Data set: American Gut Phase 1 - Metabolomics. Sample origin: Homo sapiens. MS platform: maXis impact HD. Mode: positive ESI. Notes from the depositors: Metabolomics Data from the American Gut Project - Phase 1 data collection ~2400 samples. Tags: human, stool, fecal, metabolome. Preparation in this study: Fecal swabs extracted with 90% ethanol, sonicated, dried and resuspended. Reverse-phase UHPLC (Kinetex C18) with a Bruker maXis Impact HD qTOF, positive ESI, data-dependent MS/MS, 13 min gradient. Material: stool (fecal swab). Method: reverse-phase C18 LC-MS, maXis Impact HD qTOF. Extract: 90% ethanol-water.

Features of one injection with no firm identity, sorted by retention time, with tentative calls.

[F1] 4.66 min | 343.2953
{"msms": [[76.9949,8],[83.0829,7],[234.1544,8],[234.9114,7],[239.2568,6],[240.2317,100,"C15H30NO+"],[241.2382,20],[250.1833,7],[268.0977,11],[272.0929,10],[301.0311,9],[301.9825,7],[311.2170,9],[343.2935,22,"precursor"]]}
-> Ion formula C19H39N2O3+; adduct and structure open. Class: Carboxylic acids and derivatives. This scan alone may not settle the call. Confidence 0.92.

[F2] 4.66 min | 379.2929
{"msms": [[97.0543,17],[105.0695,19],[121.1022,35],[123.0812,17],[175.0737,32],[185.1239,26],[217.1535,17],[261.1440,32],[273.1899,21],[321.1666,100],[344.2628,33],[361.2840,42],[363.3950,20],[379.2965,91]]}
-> Ion formula probably C22H39N2O3+. This scan alone may not settle the call. Much of the strong signal is not assigned to this ion.

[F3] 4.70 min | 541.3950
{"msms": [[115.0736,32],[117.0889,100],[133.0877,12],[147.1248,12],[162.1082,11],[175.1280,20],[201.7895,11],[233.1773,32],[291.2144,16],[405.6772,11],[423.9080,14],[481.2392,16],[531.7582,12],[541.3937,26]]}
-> Ion formula C27H57O10+; adduct and structure open. Much of the strong signal is not assigned to this ion.
